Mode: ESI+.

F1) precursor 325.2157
325.2151 | 100 C22H29O2+ precursor
307.2399 | 17
307.2046 | 22
297.2199 | 12
267.1742 | 15 C19H23O+ (loss of C3H6O)
258.0643 | 12
251.1793 | 26 C19H23+ (loss of C3H6O2)
240.0537 | 19
180.1018 | 45
159.1168 | 20 C12H15+
157.1020 | 18 C12H13+
145.1018 | 13 C11H13+
121.1010 | 13 C9H13+
95.0860 | 14 C7H11+
ID: Composition C22H29O2+; not identified further. Elutes at 4.3 min.

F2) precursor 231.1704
185.1321 | 4
127.0401 | 4 C6H7O3+
118.0852 | 4
107.9355 | 3
88.0761 | 26 C4H10NO+
87.0684 | 4
86.0969 | 100 C5H12N+
86.0605 | 9 C4H8NO+
84.9602 | 4
79.0018 | 3
72.0814 | 11 C4H10N+
70.0657 | 7 C4H8N+
69.0705 | 6 C5H9+
65.0610 | 3
ID: [M+H]+ of C11H22N2O3; a weak lead is H-Ile-Val-OH, CCC(C)C(N)C(=O)NC(C(=O)O)C(C)C or something close to it. Elutes at 2.6 min.
Possible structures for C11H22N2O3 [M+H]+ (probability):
  H-Ile-Val-OH, CCC(C)C(N)C(=O)NC(C(=O)O)C(C)C 0.50
  Leucylvaline, CC(C)CC(N)C(=O)NC(C(=O)O)C(C)C 0.06
  not listed 0.44

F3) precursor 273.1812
256.1760 | 2
255.1701 | 33 C13H23N2O3+ (loss of H2O)
238.1630 | 7
237.1596 | 100 C13H21N2O2+ (loss of 2 H2O)
212.1649 | 4
209.1655 | 2
194.1544 | 14 C12H20NO+ (loss of CH5NO3)
186.1486 | 9 C10H20NO2+ (loss of C3H5NO2)
168.1383 | 47 C10H18NO+
159.1169 | 2
149.1331 | 3
95.0860 | 3
93.0707 | 2
81.0706 | 3
ID: C13H25N2O4+; most likely C13H24N2O4 as [M+H]+. No structure assigned. A better scan would help confirm this. Elutes at 3.4 min.

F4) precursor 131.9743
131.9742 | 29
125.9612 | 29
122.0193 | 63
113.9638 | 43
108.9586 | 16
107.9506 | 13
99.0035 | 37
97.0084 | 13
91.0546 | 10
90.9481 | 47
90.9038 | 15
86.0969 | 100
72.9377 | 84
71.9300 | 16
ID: Likely iron adduct ion: FeC2H6NO2+. Elutes at 2.9 min.

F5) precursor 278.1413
261.1154 | 24 C12H21O4S+ (loss of NH3)
201.1126 | 8 C10H17O4+ (loss of C2H7NS)
183.1013 | 6 C10H15O3+ (loss of C2H9NOS)
166.0862 | 10 C9H12NO2+
165.0908 | 11 C10H13O2+
137.0960 | 17 C9H13O+
136.0761 | 4
134.8245 | 4
132.1010 | 4
120.0808 | 100
119.0856 | 10 C9H11+
86.0970 | 94
70.0657 | 3
60.9390 | 2
ID: Tentative composition C12H24NO4S+. Elutes at 2.7 min.

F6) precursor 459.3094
441.3020 | 85
405.2820 | 56
384.2420 | 54
334.8468 | 55
197.0963 | 59 C14H13O+
159.1163 | 57 C12H15+
145.1005 | 61 C11H13+
135.1165 | 68 C10H15+
109.1014 | 99 C8H13+
107.0861 | 66 C8H11+
103.8712 | 49
95.0862 | 88 C7H11+
81.0705 | 100 C6H9+
67.0551 | 57 C5H7+
ID: Tentative composition C28H43O5+. Elutes at 4.0 min.

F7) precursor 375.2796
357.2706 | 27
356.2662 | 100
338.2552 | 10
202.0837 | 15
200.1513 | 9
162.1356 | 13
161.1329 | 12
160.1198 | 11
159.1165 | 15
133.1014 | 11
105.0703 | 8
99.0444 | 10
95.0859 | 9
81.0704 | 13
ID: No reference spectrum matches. No formula scored well. By mass alone: 161.1329 C12H17+, 159.1165 C12H15+, 133.1014 C10H13+, 105.0703 C8H9+, 99.0444 C5H7O2+, 95.0859 C7H11+, 81.0704 C6H9+. Elutes at 4.3 min.

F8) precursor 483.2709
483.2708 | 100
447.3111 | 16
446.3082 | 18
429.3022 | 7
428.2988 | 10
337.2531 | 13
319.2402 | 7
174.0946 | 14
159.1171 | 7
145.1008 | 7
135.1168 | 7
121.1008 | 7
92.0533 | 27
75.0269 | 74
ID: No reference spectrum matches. No formula scored well. By mass alone: 159.1171 C12H15+, 145.1008 C11H13+, 135.1168 C10H15+, 121.1008 C9H13+. Elutes at 4.6 min.

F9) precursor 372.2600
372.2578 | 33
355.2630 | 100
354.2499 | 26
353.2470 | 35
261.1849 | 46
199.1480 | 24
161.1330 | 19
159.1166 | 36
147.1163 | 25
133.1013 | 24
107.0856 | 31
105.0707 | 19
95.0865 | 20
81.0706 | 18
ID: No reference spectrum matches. No formula scored well. Neutral losses: H2O to 354.2499. By mass alone: 161.1330 C12H17+, 159.1166 C12H15+, 133.1013 C10H13+, 107.0856 C8H11+. Elutes at 3.9 min.

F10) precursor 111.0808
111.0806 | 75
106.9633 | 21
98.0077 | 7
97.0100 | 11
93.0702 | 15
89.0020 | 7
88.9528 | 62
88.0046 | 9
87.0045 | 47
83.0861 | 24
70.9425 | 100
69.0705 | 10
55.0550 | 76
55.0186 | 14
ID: Composition C7H11O+; not identified further. Elutes at 2.7 min.

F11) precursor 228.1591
228.1596 | 67 C12H22NO3+ precursor
210.1488 | 56 C12H20NO2+ (loss of H2O)
180.8794 | 7
178.0030 | 6
138.1279 | 10 C9H16N+ (loss of C3H6O3)
135.0440 | 11
134.0261 | 6
87.1003 | 7
86.0969 | 100 C5H12N+
70.0658 | 34 C4H8N+
ID: Tentative composition C12H22NO3+. Elutes at 3.1 min.

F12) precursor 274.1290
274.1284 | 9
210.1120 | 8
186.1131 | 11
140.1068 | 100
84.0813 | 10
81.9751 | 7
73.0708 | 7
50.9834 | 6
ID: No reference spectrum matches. Ranked ion formulas (unconfirmed): C12H20NO6+ (72% of fragment height); C13H24NOS2+ (58% of fragment height). By mass alone: 140.1068 C8H14NO+, 84.0813 C5H10N+. Elutes at 2.8 min.

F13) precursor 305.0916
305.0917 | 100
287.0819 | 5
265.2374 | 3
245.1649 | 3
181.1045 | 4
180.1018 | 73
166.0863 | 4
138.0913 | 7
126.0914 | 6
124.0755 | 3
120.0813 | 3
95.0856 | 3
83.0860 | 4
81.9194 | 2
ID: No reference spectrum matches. No formula scored well. By mass alone: 138.0913 C8H12NO+, 126.0914 C7H12NO+, 83.0860 C6H11+. Elutes at 3.7 min.

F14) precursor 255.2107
255.2103 | 100 C19H27+ precursor
232.1213 | 12
223.1165 | 8
185.1327 | 7 C14H17+ (loss of C5H10)
173.1324 | 8 C13H17+ (loss of C6H10)
161.1334 | 7 C12H17+ (loss of C7H10)
159.1168 | 10 C12H15+ (loss of C7H12)
147.1171 | 9 C11H15+
145.1011 | 15 C11H13+
131.0843 | 9
105.0702 | 8 C8H9+
95.0858 | 10 C7H11+
81.0704 | 10 C6H9+
56.9655 | 7
ID: Tentative composition C19H27+. Elutes at 4.5 min.

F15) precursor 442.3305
442.3311 | 100 C28H44NO3+ precursor
425.2634 | 3
317.8501 | 2
294.2412 | 2
260.1695 | 2
213.1263 | 2
173.0953 | 2 C12H13O+
159.1158 | 2
145.1009 | 3 C11H13+
123.1163 | 2 C9H15+
109.1013 | 2 C8H13+
107.0859 | 3 C8H11+
95.0858 | 3 C7H11+
81.0705 | 2 C6H9+
ID: Tentative composition C28H44NO3+. Elutes at 4.6 min.

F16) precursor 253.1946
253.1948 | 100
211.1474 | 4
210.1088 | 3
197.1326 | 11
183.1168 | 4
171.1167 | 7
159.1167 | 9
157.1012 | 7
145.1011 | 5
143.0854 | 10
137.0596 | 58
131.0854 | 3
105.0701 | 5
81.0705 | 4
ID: Tentative composition C19H25+. Elutes at 4.0 min.

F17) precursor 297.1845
279.2103 | 100
239.1801 | 59 C18H23+ (loss of C2H2O2)
237.1616 | 39
195.1161 | 49 C15H15+
185.1324 | 62 C14H17+
159.1163 | 53 C12H15+
147.1165 | 40 C11H15+
143.0853 | 43 C11H11+
119.0857 | 43 C9H11+
109.1014 | 39 C8H13+
107.0862 | 55 C8H11+
95.0861 | 53 C7H11+
93.0704 | 44 C7H9+
81.0704 | 63 C6H9+
ID: Composition C20H25O2+; not identified further. Elutes at 3.8 min.

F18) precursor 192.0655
174.0545 | 8 C10H8NO2+ (loss of H2O)
147.0631 | 5
146.0599 | 100 C9H8NO+ (loss of CH2O2)
133.1013 | 2
133.0646 | 3
123.0918 | 12
71.0862 | 3
ID: Likely (2-oxo-2,3-dihydro-1H-indol-3-yl)acetic acid, O=C(O)CC1C(O)=Nc2ccccc21 (C10H9NO3, [M+H]+). Likely class: Indoles and derivatives. Elutes at 2.3 min.
Possible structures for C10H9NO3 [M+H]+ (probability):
  (2-oxo-2,3-dihydro-1H-indol-3-yl)acetic acid, O=C(O)CC1C(O)=Nc2ccccc21 0.76
  4-hydroxy-1,2-dihydroquinoline-2-carboxylic acid, O=C(O)C1C=C(O)c2ccccc2N1 0.03
  not listed 0.21

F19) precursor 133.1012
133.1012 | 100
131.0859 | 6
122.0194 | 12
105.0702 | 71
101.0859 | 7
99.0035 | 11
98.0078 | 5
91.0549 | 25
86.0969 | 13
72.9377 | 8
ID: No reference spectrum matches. No formula scored well. Neutral losses: C2H4 to 105.0702, C3H6 to 91.0549. By mass alone: 131.0859 C10H11+, 105.0702 C8H9+. Elutes at 4.0 min.

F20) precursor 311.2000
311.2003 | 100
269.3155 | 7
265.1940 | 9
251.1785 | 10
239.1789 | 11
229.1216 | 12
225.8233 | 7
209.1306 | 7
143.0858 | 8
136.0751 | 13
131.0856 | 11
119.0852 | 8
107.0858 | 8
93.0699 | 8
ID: Composition C21H27O2+; not identified further. Elutes at 3.0 min.

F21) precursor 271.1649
271.1648 | 100 C13H23N2O4+ precursor
135.9271 | 6
86.0971 | 10 C5H12N+
84.0814 | 8 C5H10N+
70.0656 | 11 C4H8N+
ID: Tentative composition C13H23N2O4+. Elutes at 2.0 min.

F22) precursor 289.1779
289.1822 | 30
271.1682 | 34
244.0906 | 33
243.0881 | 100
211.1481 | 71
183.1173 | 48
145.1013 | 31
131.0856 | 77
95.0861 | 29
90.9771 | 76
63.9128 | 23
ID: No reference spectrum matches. No formula scored well. Neutral losses: H2O to 271.1682. By mass alone: 131.0856 C10H11+, 95.0861 C7H11+. Elutes at 2.9 min.

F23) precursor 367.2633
351.2315 | 100 C24H31O2+ (loss of CH4)
341.1623 | 20
333.2213 | 32 C24H29O+ (loss of CH6O)
227.1427 | 21 C16H19O+
223.1485 | 20 C17H19+
209.1329 | 24 C16H17+
175.1116 | 18 C12H15O+
173.0960 | 16 C12H13O+
159.1169 | 22 C12H15+
157.1014 | 26 C12H13+
145.1013 | 17 C11H13+
143.0856 | 16 C11H11+
133.1012 | 19 C10H13+
81.0707 | 17 C6H9+
ID: Tentative composition C25H35O2+. Elutes at 4.6 min.
Possible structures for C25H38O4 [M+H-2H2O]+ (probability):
  5beta-Cholanic acid 3,7-dione methyl ester, COC(=O)CCC(C)C1CCC2C3C(=O)CC4CC(=O)CCC4(C)C3CCC12C 0.05
  COC(=O)CCC(C)C1CCC2C3C(=O)CC4C5OC5CCC4(C)C3CCC12C 0.04
  Methyl 3,6-dioxo-5beta-cholan-24-oate, COC(=O)CCC(C)C1CCC2C3CC(=O)C4CC(=O)CCC4(C)C3CCC12C 0.04
  not listed 0.87

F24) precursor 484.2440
484.2428 | 7 C26H34N3O6+ precursor
360.1632 | 11
359.1597 | 100 C19H23N2O5+
191.2463 | 4
74.9738 | 4
ID: Tentative composition C26H34N3O6+. Elutes at 3.7 min.

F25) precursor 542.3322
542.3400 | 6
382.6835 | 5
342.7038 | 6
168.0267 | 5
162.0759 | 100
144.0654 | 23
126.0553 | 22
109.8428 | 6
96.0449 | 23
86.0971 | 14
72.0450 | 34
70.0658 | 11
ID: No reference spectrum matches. Ranked ion formulas (unconfirmed): C28H48NO9+ (78% of fragment height). If C28H48NO9+: fragment formulas: 162.0759 C6H12NO4+, 144.0654 C6H10NO3+, 126.0553 C6H8NO2+, 96.0449 C5H6NO+, 86.0971 C5H12N+, 72.0450 C3H6NO+, 70.0658 C4H8N+. Elutes at 3.1 min.

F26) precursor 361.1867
361.1877 | 100 C18H25N4O4+ precursor
315.1808 | 62 C17H23N4O2+ (loss of CH2O2)
300.1688 | 10
91.0831 | 9
86.0968 | 14 C5H12N+
84.0811 | 10 C5H10N+
72.0816 | 15 C4H10N+
70.0657 | 23 C4H8N+
63.0679 | 5
52.0446 | 6
ID: Tentative composition C18H25N4O4+. Elutes at 2.5 min.

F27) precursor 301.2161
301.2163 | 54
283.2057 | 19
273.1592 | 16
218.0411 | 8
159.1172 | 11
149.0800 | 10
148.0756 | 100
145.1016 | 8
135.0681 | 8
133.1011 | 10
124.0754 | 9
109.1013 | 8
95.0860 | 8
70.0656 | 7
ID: Composition C20H29O2+; not identified further. A better scan would help confirm this. Much of the strong signal is not assigned to this ion. Elutes at 3.5 min.

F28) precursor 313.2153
313.2159 | 100 C21H29O2+ precursor
295.2055 | 21 C21H27O+ (loss of H2O)
277.1948 | 9 C21H25+ (loss of 2 H2O)
267.2087 | 9
253.1941 | 25
211.1479 | 15 C16H19+
185.1323 | 10 C14H17+
171.1164 | 11 C13H15+
159.1166 | 9 C12H15+
157.1009 | 11 C12H13+
119.0858 | 11 C9H11+
107.0855 | 9 C8H11+
95.0860 | 9 C7H11+
81.0704 | 16 C6H9+
ID: Composition C21H29O2+; not identified further. Elutes at 4.1 min.
Possible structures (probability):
  CC(=O)C12OC1CC1C3CCC4=CC(O)CCC4(C)C3CCC12C as [M+H-H2O]+ 0.13
  CC(=O)C1(O)CCC2C3CC(O)C4=CC(O)CCC4(C)C3CCC21C as [M+H-2H2O]+ 0.07
  Alfadolone, CC12CC(=O)C3C(CCC4CC(O)CCC43C)C1CCC2C(=O)CO as [M+H-2H2O]+ 0.07
  not listed 0.73

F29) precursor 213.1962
213.1962 | 65 C12H25N2O+ precursor
197.9133 | 5
197.1244 | 6
191.2111 | 6
142.1226 | 100 C8H16NO+ (loss of C4H9N)
113.9989 | 5
88.0762 | 13 C4H10NO+
86.0970 | 8 C5H12N+
72.0815 | 12 C4H10N+
ID: C12H25N2O+; most likely C12H24N2O as [M+H]+. No structure assigned. Elutes at 1.0 min.

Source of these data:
Sample origin: Rattus norvegicus
Acquired on: Q Exactive
Preparation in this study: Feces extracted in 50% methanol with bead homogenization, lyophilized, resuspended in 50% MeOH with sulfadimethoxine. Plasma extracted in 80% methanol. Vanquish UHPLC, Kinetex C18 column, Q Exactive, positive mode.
Treatment: control diet
Latitude and longitude as deposited: 42.06 N, 87.67 W
Sleep: sleep deprivation
Method: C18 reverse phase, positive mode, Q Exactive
Strain: Sprague Dawley
Extract: methanol-water methanol-water (1:1)
Time: time point 4
Material: feces
Data set: ONR Primary - Stool and Plasma
Keywords: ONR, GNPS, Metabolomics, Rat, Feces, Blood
